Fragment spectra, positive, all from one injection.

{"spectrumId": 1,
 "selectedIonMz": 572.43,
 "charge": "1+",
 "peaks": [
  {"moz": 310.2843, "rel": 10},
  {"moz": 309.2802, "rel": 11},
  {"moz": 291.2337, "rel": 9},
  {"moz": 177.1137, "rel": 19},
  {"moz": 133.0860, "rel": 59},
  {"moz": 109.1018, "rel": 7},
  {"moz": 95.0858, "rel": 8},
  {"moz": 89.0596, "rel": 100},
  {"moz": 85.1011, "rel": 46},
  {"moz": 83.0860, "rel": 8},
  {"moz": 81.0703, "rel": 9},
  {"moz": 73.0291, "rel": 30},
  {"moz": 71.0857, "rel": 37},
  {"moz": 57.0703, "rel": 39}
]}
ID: No confident formula. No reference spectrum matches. Observed at 6.3 min.

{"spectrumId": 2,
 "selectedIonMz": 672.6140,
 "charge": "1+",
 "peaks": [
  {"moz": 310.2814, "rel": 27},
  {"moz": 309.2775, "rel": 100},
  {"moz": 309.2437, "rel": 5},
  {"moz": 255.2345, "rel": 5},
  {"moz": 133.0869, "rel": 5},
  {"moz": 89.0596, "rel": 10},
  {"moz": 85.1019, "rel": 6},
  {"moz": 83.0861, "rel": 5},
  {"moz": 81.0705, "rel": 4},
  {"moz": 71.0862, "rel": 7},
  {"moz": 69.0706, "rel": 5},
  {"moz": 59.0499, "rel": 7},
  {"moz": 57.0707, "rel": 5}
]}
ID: No confident formula. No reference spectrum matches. Observed at 6.4 min.

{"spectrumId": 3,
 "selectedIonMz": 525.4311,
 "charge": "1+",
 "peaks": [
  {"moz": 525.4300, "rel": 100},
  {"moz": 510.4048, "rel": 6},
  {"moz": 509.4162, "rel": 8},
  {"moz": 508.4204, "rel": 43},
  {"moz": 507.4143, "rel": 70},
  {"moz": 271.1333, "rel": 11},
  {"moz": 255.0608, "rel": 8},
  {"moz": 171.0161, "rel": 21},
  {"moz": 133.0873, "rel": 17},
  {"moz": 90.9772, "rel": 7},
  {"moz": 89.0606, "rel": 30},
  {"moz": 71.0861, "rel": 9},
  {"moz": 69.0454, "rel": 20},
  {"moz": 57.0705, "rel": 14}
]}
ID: No confident formula. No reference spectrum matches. Observed at 6.4 min.

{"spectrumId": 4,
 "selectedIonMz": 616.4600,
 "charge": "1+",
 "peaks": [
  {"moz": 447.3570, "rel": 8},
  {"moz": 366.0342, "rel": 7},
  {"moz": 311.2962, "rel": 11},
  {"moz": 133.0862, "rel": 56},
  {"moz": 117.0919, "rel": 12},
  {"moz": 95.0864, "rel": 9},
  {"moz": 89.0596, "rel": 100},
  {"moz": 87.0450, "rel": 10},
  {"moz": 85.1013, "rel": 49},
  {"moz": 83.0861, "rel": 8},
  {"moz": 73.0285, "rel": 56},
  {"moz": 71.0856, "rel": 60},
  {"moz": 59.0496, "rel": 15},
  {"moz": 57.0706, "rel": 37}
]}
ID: No confident formula. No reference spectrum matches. Observed at 6.4 min.

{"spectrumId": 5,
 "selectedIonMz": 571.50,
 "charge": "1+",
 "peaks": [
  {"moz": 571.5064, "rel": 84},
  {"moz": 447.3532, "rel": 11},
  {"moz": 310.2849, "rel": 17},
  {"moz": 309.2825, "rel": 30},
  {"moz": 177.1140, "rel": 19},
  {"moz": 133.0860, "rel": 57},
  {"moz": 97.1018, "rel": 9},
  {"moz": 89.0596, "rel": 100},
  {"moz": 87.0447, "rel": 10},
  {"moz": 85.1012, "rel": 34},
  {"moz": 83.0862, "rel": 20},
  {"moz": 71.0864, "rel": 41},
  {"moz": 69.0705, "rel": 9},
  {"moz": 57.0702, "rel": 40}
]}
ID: No confident formula. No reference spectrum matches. Observed at 6.4 min.

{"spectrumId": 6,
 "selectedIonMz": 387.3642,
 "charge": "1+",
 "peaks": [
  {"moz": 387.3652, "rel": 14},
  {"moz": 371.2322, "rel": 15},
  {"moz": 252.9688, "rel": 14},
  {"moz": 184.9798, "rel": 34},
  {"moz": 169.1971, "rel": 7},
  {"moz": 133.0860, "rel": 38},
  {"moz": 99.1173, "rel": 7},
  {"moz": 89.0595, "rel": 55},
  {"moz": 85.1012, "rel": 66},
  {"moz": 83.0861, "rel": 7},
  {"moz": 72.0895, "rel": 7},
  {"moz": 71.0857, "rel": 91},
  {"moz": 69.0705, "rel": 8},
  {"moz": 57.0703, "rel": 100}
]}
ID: No confident formula. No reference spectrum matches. Observed at 6.4 min.

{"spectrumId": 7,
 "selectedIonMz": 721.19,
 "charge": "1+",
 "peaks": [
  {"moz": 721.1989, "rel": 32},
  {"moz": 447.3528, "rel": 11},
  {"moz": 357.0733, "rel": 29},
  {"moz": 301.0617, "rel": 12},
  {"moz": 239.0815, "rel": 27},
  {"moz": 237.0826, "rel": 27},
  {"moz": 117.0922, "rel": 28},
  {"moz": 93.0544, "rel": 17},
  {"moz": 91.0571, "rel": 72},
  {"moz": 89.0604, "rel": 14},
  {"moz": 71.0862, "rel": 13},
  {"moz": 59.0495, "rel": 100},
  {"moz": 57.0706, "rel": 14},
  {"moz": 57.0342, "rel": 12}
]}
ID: No confident formula. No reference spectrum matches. Observed at 6.4 min.

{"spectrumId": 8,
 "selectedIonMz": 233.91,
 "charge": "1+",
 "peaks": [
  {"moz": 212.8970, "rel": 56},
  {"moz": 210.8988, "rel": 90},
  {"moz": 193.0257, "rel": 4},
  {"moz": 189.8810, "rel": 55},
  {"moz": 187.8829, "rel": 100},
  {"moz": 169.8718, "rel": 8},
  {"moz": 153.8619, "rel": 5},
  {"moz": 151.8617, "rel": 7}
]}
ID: Likely inorganic or metal-containing ion. (p = 0.80). Observed at 6.4 min.

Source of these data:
Mass spectrometer: Q Exactive
Preparation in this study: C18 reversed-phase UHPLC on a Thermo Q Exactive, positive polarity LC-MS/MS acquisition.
Run type: pooled QC
Method: C18 RP-UHPLC, positive mode, Q Exactive
Dataset: ONR HumanStudy
